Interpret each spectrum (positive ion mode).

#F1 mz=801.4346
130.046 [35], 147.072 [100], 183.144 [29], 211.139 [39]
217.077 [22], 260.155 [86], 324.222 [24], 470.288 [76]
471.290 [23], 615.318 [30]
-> No confident formula. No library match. Eluted at 258 s.

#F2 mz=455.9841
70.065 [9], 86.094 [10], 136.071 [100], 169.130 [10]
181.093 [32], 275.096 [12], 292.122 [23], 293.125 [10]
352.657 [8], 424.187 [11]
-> Fragments with one fitting formula: 86.094 C5H12N+, 70.065 C4H8N+. No confident formula. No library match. Eluted at 258 s.

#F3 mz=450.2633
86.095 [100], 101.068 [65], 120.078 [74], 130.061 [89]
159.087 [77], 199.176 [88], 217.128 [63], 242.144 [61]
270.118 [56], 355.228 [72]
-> Fragments with one fitting formula: 86.095 C5H12N+. Often a marker: 86.095 (leucine or isoleucine immonium); isomers are possible. No confident formula. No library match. Eluted at 246 s.

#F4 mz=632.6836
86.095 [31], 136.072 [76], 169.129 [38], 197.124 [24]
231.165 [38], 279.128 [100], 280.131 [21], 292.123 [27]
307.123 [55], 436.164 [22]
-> Fragments with one fitting formula: 86.095 C5H12N+. Often a marker: 86.095 (leucine or isoleucine immonium); isomers are possible. No confident formula. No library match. Eluted at 269 s.

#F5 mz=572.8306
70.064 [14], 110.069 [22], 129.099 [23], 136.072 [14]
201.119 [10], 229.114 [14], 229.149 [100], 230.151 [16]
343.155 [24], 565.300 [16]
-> Fragments with one fitting formula: 70.064 C4H8N+. No confident formula. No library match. Eluted at 249 s.

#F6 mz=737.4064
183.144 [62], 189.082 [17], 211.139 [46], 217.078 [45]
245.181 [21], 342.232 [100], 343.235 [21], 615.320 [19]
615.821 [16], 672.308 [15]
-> No confident formula. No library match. Eluted at 269 s.

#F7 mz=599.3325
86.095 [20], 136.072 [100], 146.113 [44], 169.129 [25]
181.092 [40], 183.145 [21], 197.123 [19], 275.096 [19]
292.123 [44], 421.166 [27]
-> Fragments with one fitting formula: 86.095 C5H12N+. Often a marker: 86.095 (leucine or isoleucine immonium); isomers are possible. No confident formula. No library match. Eluted at 276 s.

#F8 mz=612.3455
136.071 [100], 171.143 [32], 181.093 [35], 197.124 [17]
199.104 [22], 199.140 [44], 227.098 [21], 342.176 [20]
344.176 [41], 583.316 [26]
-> No confident formula. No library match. Eluted at 255 s.

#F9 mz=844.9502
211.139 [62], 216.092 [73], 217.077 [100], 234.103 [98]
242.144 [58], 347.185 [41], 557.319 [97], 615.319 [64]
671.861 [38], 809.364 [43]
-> No confident formula. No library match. Eluted at 255 s.

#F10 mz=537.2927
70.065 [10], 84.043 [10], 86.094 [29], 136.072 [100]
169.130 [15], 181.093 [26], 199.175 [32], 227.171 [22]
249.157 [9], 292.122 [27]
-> Fragments with one fitting formula: 86.094 C5H12N+, 70.065 C4H8N+. Often a marker: 86.094 (leucine or isoleucine immonium); isomers are possible. No confident formula. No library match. Eluted at 274 s.

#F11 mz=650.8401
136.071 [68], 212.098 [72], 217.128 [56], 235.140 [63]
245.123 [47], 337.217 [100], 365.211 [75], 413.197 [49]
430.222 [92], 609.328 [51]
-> No confident formula. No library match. Eluted at 250 s.

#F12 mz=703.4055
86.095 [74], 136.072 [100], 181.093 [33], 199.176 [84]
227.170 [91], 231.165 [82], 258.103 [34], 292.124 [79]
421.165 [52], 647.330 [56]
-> Fragments with one fitting formula: 86.095 C5H12N+. Often a marker: 86.095 (leucine or isoleucine immonium); isomers are possible. No confident formula. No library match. Eluted at 274 s.

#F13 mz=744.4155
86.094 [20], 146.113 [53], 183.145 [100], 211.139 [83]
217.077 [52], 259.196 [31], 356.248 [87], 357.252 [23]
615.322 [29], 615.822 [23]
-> Fragments with one fitting formula: 86.094 C5H12N+. Often a marker: 86.094 (leucine or isoleucine immonium); isomers are possible. No confident formula. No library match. Eluted at 283 s.

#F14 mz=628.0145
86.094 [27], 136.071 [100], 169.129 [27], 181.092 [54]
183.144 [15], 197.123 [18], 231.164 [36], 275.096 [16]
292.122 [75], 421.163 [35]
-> Fragments with one fitting formula: 86.094 C5H12N+. Often a marker: 86.094 (leucine or isoleucine immonium); isomers are possible. No confident formula. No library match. Eluted at 261 s.

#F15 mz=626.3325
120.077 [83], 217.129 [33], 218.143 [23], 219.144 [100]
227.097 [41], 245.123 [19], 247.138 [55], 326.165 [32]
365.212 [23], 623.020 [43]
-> No confident formula. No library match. Eluted at 246 s.

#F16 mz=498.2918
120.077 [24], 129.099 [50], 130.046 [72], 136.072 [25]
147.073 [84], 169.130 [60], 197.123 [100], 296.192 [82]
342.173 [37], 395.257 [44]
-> No confident formula. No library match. Eluted at 250 s.

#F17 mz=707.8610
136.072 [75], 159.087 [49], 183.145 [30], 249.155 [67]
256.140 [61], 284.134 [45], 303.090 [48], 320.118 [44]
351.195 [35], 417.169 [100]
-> No confident formula. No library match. Eluted at 250 s.

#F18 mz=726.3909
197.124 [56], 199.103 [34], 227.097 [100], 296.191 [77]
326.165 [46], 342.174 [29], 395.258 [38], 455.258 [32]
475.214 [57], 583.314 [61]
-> No confident formula. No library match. Eluted at 267 s.

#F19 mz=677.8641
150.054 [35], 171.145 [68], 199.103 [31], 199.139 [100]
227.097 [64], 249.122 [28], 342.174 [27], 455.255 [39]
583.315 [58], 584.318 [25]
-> No confident formula. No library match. Eluted at 263 s.

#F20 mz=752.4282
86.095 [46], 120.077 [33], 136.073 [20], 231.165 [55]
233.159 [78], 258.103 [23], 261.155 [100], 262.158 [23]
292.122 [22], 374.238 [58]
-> Fragments with one fitting formula: 86.095 C5H12N+. Often a marker: 86.095 (leucine or isoleucine immonium); isomers are possible. No confident formula. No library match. Eluted at 287 s.

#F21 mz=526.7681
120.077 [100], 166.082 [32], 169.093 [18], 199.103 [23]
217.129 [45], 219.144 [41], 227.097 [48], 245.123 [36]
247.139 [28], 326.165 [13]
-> No confident formula. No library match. Eluted at 265 s.

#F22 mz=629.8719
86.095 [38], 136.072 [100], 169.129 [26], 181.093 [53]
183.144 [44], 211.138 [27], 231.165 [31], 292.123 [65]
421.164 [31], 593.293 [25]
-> Fragments with one fitting formula: 86.095 C5H12N+. Often a marker: 86.095 (leucine or isoleucine immonium); isomers are possible. No confident formula. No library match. Eluted at 263 s.

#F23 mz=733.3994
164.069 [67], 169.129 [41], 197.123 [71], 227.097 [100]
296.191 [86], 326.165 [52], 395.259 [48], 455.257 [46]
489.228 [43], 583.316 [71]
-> No confident formula. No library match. Eluted at 281 s.

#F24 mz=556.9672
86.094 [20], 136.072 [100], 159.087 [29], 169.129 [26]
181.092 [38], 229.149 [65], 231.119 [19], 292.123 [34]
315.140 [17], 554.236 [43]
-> Fragments with one fitting formula: 86.094 C5H12N+. Often a marker: 86.094 (leucine or isoleucine immonium); isomers are possible. No confident formula. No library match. Eluted at 245 s.

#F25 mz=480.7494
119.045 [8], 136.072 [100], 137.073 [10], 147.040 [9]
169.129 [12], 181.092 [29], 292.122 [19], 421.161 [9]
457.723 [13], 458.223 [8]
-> No confident formula. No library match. Eluted at 262 s.

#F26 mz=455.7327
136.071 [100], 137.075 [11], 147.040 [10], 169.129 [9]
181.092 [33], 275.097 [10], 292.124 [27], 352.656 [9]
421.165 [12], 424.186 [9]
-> No confident formula. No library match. Eluted at 257 s.

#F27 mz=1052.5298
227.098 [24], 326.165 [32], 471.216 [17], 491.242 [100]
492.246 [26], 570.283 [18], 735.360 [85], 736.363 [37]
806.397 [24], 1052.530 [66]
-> [M+H]+ of C55H73N9O12; a weak lead is CC(NC(=O)C(NC(=O)C(N)Cc1ccccc1)C(C)C)C(=O)N1CCCC1C(=O)NC(Cc1ccccc1)C(=O)N1CCCC1C(=O)NC(CCC(=O)O)C(=O)NC(C(=O)NC(Cc1ccccc1)C(=O)O)C(C)C or something close to it. Likely class: Carboxylic acids and derivatives. Confidence 0.67. Eluted at 266 s.
Possible structures for C55H73N9O12 [M+H]+ (probability): CC(NC(=O)C(NC(=O)C(N)Cc1ccccc1)C(C)C)C(=O)N1CCCC1C(=O)NC(Cc1ccccc1)C(=O)N1CCCC1C(=O)NC(CCC(=O)O)C(=O)NC(C(=O)NC(Cc1ccccc1)C(=O)O)C(C)C, p=0.67; other, p=0.33

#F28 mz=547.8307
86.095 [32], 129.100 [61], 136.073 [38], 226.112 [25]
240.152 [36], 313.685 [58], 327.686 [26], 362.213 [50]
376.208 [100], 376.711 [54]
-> Fragments with one fitting formula: 86.095 C5H12N+. Often a marker: 86.095 (leucine or isoleucine immonium); isomers are possible. No confident formula. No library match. Eluted at 244 s.

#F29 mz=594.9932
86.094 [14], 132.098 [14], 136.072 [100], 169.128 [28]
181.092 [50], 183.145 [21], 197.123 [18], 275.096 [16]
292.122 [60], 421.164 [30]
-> Fragments with one fitting formula: 86.094 C5H12N+. No confident formula. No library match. Eluted at 256 s.

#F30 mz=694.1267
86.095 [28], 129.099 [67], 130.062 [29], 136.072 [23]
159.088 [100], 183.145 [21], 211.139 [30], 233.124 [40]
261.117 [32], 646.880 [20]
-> Fragments with one fitting formula: 86.095 C5H12N+. Often a marker: 86.095 (leucine or isoleucine immonium); isomers are possible. No confident formula. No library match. Eluted at 253 s.

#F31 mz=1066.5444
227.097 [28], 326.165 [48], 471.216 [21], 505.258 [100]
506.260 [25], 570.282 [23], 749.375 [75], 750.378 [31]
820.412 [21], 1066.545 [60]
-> Ion C56H76N9O12+, likely [M+H]+ of C56H75N9O12; structure open. Likely class: Carboxylic acids and derivatives. Confidence 0.73. Eluted at 285 s.
Possible structures for C56H75N9O12 [M+H]+ (probability): COC(=O)C(Cc1ccccc1)NC(=O)C(NC(=O)C(CCC(=O)O)NC(=O)C1CCCN1C(=O)C(Cc1ccccc1)NC(=O)C1CCCN1C(=O)C(C)NC(=O)C(NC(=O)C(N)Cc1ccccc1)C(C)C)C(C)C (in silico), p=0.15; other, p=0.85

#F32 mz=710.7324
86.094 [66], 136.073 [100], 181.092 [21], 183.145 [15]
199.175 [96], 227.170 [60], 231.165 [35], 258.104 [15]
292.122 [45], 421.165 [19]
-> Fragments with one fitting formula: 86.094 C5H12N+. Often a marker: 86.094 (leucine or isoleucine immonium); isomers are possible. No confident formula. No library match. Eluted at 275 s.

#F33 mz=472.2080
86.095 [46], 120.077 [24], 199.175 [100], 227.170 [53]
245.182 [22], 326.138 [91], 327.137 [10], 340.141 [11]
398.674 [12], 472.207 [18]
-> Fragments with one fitting formula: 86.095 C5H12N+. Often a marker: 86.095 (leucine or isoleucine immonium); isomers are possible. No confident formula. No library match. Eluted at 249 s.

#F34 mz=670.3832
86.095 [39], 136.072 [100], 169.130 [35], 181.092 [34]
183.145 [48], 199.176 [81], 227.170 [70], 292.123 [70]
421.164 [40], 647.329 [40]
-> Fragments with one fitting formula: 86.095 C5H12N+. Often a marker: 86.095 (leucine or isoleucine immonium); isomers are possible. No confident formula. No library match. Eluted at 270 s.

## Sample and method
Species: Mus musculus
Instrument: impact
Preparation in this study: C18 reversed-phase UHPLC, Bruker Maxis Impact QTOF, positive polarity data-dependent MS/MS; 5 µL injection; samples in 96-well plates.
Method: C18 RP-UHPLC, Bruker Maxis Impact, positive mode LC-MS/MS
